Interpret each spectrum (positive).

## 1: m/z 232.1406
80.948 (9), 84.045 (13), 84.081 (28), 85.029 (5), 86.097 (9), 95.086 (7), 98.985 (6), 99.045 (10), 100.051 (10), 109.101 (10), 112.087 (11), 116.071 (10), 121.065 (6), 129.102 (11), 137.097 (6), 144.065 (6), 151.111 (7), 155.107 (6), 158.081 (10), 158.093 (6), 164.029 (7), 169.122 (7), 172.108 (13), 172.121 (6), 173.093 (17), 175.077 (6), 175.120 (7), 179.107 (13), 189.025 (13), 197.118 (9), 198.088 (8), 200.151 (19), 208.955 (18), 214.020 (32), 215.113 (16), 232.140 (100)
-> Tentative composition C8H18N5O3+. tR 35 s.

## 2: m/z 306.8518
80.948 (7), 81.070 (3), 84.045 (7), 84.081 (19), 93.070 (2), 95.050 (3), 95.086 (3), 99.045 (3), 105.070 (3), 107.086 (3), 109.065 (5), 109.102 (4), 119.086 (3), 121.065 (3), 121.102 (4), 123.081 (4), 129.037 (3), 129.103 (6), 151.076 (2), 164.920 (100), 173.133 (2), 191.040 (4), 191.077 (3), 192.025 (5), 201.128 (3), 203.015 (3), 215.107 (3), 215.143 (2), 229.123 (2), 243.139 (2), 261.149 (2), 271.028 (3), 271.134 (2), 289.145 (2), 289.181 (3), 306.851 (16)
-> Small ions: 84.081 C5H10N+, 84.045 C4H6NO+. Commonly read as 84.081 (lysine or pipecolate immonium), though other structures fit. tR 36 s.

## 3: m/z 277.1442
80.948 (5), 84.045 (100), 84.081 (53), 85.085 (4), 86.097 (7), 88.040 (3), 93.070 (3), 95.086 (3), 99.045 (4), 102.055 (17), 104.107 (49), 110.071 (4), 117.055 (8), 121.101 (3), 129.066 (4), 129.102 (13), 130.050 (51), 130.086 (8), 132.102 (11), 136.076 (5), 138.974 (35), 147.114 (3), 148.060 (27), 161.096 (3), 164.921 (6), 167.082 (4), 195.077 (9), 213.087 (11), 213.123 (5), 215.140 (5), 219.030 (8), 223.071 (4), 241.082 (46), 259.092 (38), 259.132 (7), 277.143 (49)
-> Small ions: 132.102 C6H14NO2+, 130.086 C6H12NO2+, 129.102 C6H13N2O+, 117.055 C5H9O3+, 104.107 C5H14NO+, 102.055 C4H8NO2+, 86.097 C5H12N+, 84.081 C5H10N+, 84.045 C4H6NO+. Commonly read as 104.107 (choline), 84.081 (lysine or pipecolate immonium), 84.045 (glutamate or glutamine fragment), though other structures fit. tR 37 s.

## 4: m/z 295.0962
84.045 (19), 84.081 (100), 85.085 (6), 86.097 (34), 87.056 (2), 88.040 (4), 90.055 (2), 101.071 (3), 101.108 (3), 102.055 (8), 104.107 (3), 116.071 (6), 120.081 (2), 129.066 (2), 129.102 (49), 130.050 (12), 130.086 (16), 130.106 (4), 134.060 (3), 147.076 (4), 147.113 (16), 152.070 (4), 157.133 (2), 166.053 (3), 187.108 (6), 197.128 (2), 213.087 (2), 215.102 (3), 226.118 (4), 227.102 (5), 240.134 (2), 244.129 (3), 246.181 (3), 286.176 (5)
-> Ranked ion formulas (unconfirmed): C10H19N2O6S+, score 0.11. Small ions: 130.086 C6H12NO2+, 130.050 C5H8NO3+, 129.102 C6H13N2O+, 116.071 C5H10NO2+, 102.055 C4H8NO2+, 86.097 C5H12N+, 84.081 C5H10N+, 84.045 C4H6NO+. Commonly read as 86.097 (leucine or isoleucine immonium), 84.081 (lysine or pipecolate immonium), 84.045 (glutamate or glutamine fragment), though other structures fit. tR 38 s.

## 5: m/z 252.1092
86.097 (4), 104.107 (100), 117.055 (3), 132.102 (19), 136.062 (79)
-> Composition C10H14N5O3+; not identified further. tR 41 s.

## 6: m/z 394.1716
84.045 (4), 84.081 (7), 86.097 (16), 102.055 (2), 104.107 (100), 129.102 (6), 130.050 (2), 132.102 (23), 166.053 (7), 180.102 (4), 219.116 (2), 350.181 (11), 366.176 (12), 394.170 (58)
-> Small ions: 132.102 C6H14NO2+, 129.102 C6H13N2O+, 104.107 C5H14NO+, 86.097 C5H12N+, 84.081 C5H10N+. Commonly read as 104.107 (choline), 86.097 (leucine or isoleucine immonium), though other structures fit. tR 42 s.

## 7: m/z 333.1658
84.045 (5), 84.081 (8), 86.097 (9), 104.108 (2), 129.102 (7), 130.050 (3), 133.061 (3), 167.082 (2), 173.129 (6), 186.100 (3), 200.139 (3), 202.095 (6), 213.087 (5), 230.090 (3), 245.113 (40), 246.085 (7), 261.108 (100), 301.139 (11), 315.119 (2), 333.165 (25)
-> Ranked ion formulas (unconfirmed): C14H25N2O7+, score 0.27. Mass differences fit CH4O to 301.139. Small ions: 173.129 C8H17N2O2+, 129.102 C6H13N2O+, 86.097 C5H12N+, 84.081 C5H10N+, 84.045 C4H6NO+. tR 43 s.

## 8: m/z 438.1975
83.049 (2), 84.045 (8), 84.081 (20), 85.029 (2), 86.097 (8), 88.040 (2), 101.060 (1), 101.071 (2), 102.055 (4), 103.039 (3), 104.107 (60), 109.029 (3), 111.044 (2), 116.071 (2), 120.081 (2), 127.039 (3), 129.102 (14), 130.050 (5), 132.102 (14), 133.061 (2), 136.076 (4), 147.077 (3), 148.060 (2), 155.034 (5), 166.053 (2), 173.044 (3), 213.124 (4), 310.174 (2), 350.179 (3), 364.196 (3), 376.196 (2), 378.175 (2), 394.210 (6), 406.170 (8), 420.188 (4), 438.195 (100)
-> Ranked ion formulas (unconfirmed): C19H28N5O7+, score 0.29. Small ions: 136.076 C8H10NO+, 132.102 C6H14NO2+, 130.050 C5H8NO3+, 129.102 C6H13N2O+, 109.029 C6H5O2+, 104.107 C5H14NO+, 103.039 C4H7O3+, 102.055 C4H8NO2+, 86.097 C5H12N+, 84.081 C5H10N+, 84.045 C4H6NO+. Commonly read as 104.107 (choline), 84.081 (lysine or pipecolate immonium), though other structures fit. tR 44 s.

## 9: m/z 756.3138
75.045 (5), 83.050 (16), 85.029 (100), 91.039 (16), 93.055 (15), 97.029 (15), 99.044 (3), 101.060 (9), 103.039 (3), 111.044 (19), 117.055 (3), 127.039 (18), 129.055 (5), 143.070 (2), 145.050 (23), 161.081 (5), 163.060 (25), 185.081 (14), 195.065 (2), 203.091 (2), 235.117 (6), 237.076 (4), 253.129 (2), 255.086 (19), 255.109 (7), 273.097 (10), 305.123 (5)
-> Small ions: 163.060 C6H11O5+, 145.050 C6H9O4+, 127.039 C6H7O3+, 111.044 C6H7O2+, 101.060 C5H9O2+, 97.029 C5H5O2+, 93.055 C3H9O3+, 91.039 C3H7O3+, 85.029 C4H5O2+, 83.050 C5H7O+. Commonly read as 163.060 (hexose oxonium), though other structures fit. tR 47 s.

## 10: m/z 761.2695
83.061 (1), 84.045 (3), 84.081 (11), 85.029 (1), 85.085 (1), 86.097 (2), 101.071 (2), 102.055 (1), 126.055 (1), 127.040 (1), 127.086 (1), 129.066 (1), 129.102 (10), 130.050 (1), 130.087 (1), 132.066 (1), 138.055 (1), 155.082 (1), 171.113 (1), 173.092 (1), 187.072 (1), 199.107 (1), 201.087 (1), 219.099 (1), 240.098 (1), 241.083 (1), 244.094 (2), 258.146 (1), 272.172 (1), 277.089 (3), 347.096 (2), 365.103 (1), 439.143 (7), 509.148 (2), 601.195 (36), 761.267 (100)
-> Small ions: 129.102 C6H13N2O+, 84.081 C5H10N+, 84.045 C4H6NO+. Commonly read as 84.081 (lysine or pipecolate immonium), though other structures fit. tR 47 s.

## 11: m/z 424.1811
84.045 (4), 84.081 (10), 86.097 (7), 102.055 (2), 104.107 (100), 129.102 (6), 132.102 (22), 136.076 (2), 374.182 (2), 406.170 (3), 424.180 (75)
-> Small ions: 132.102 C6H14NO2+, 129.102 C6H13N2O+, 104.107 C5H14NO+, 86.097 C5H12N+, 84.081 C5H10N+. Commonly read as 104.107 (choline), though other structures fit. tR 49 s.

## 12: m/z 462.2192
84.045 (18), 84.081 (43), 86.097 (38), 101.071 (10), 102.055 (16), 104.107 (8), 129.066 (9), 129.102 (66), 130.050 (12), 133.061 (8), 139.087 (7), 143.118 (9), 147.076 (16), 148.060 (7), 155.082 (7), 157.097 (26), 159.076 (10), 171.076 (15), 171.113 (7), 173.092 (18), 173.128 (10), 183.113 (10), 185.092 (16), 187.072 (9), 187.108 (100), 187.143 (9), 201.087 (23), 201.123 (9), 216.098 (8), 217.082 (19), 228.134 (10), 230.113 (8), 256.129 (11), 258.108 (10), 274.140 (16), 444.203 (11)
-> Ranked ion formulas (unconfirmed): C18H32N5O9+, score 0.19. Small ions: 173.128 C8H17N2O2+, 173.092 C7H13N2O3+, 171.113 C8H15N2O2+, 171.076 C7H11N2O3+, 159.076 C6H11N2O3+, 157.097 C7H13N2O2+, 155.082 C7H11N2O2+, 147.076 C5H11N2O3+, 143.118 C7H15N2O+, 139.087 C7H11N2O+, 130.050 C5H8NO3+, 129.102 C6H13N2O+, 129.066 C5H9N2O2+, 104.107 C5H14NO+, 102.055 C4H8NO2+, 101.071 C4H9N2O+, 86.097 C5H12N+, 84.081 C5H10N+, 84.045 C4H6NO+. Commonly read as 86.097 (leucine or isoleucine immonium), 84.081 (lysine or pipecolate immonium), 84.045 (glutamate or glutamine fragment), though other structures fit. tR 50 s.

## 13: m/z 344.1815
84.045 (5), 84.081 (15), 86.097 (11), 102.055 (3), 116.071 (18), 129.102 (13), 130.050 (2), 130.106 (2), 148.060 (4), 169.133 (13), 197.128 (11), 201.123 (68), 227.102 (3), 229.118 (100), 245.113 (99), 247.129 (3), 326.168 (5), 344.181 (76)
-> [M+H]+ of C15H25N3O6; a weak lead is Val-Glu-Pro, CC(C)C(N)C(=O)NC(CCC(=O)O)C(=O)N1CCCC1C(=O)O or something close to it. (p = 0.50). tR 63 s.
Peak assignments: 84.045 C4H6NO+ | 84.081 C5H10N+ | 86.097 C5H12N+ | 116.071 C5H10NO2+ | 129.102 C6H13N2O+ | 148.060 C5H10NO4+ | 169.133 C9H17N2O+ | 197.128 C10H17N2O2+ | 201.123 C9H17N2O3+ | 229.118 C10H17N2O4+ | 245.113 C10H17N2O5+ (C5H9NO lost) | 344.181 C15H26N3O6+ precursor
Possible structures for C15H25N3O6 [M+H]+ (probability): Val-Glu-Pro, CC(C)C(N)C(=O)NC(CCC(=O)O)C(=O)N1CCCC1C(=O)O 0.26 | none of these 0.74

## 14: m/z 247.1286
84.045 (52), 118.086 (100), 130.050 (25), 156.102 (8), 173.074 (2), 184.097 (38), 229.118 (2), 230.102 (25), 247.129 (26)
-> Likely gamma-glutamylvaline, CC(C)C(NC(=O)CCC(N)C(=O)O)C(=O)O (C10H18N2O5, [M+H]+). Likely class: Carboxylic acids and derivatives. (p = 0.72). tR 69 s.
Peak assignments: 84.045 C4H6NO+ | 118.086 C5H12NO2+ | 130.050 C5H8NO3+ | 156.102 C8H14NO2+ (C2H5NO3 lost) | 184.097 C9H14NO3+ (CH5NO2 lost) | 230.102 C10H16NO5+ (NH3 lost) | 247.129 C10H19N2O5+ precursor
Possible structures for C10H18N2O5 [M+H]+ (probability): gamma-glutamylvaline, CC(C)C(NC(=O)CCC(N)C(=O)O)C(=O)O 0.72 | 2-amino-5-[[(1S)-1-carboxybutyl]amino]-5-oxopentanoic acid, CCCC(NC(=O)CCC(N)C(=O)O)C(=O)O 0.08 | none of these 0.20

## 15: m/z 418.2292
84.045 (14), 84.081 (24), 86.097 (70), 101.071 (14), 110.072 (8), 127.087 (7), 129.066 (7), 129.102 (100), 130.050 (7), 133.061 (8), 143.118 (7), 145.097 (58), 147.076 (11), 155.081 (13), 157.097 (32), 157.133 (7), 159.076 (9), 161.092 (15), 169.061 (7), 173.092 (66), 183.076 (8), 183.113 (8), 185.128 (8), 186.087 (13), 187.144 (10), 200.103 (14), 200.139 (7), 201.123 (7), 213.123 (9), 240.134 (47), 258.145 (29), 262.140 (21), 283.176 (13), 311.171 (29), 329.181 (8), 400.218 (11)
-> Tentative composition C17H32N5O7+. (p = 0.59). tR 75 s.
Peak assignments: 84.045 C4H6NO+ | 84.081 C5H10N+ | 86.097 C5H12N+ | 101.071 C4H9N2O+ | 110.072 C5H8N3+ | 127.087 C6H11N2O+ | 129.066 C5H9N2O2+ | 129.102 C6H13N2O+ | 130.050 C5H8NO3+ | 133.061 C4H9N2O3+ | 143.118 C7H15N2O+ | 147.076 C5H11N2O3+ | 155.081 C7H11N2O2+ | 157.097 C7H13N2O2+ | 157.133 C8H17N2O+ | 159.076 C6H11N2O3+ | 161.092 C6H13N2O3+ | 169.061 C7H9N2O3+ | 173.092 C7H13N2O3+ | 183.076 C8H11N2O3+ | 183.113 C9H15N2O2+ | 185.128 C9H17N2O2+ | 186.087 C7H12N3O3+ | 187.144 C9H19N2O2+ | 200.103 C8H14N3O3+ | 200.139 C9H18N3O2+ | 201.123 C9H17N2O3+ | 213.123 C10H17N2O3+ | 240.134 C11H18N3O3+ | 258.145 C11H20N3O4+ | 262.140 C10H20N3O5+ | 311.171 C14H23N4O4+ | 329.181 C14H25N4O5+ (C3H7NO2 lost)

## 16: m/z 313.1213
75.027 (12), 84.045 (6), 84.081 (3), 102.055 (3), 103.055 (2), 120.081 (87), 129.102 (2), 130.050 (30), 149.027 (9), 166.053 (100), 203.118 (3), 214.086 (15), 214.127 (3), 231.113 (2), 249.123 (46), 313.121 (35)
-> [M+H]+ of C14H20N2O4S; a weak lead is CS(=O)CCC(NC(=O)C(N)Cc1ccccc1)C(=O)O or something close to it. (p = 0.68). tR 76 s.
Peak assignments: 75.027 C3H7S+ | 84.045 C4H6NO+ | 120.081 C8H10N+ | 130.050 C5H8NO3+ | 149.027 C5H9O3S+ | 166.053 C5H12NO3S+ | 214.086 C13H12NO2+ (CH9NO2S lost) | 249.123 C13H17N2O3+ (CH4OS lost) | 313.121 C14H21N2O4S+ precursor
Possible structures for C14H20N2O4S [M+H]+ (probability): CS(=O)CCC(NC(=O)C(N)Cc1ccccc1)C(=O)O 0.68 | none of these 0.32

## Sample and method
Source given for the study: environmental samples
Instrument: Q Exactive
Run details: setting: sea foam; extract: PPL solid-phase extraction; material: seawater dissolved organic matter
Project: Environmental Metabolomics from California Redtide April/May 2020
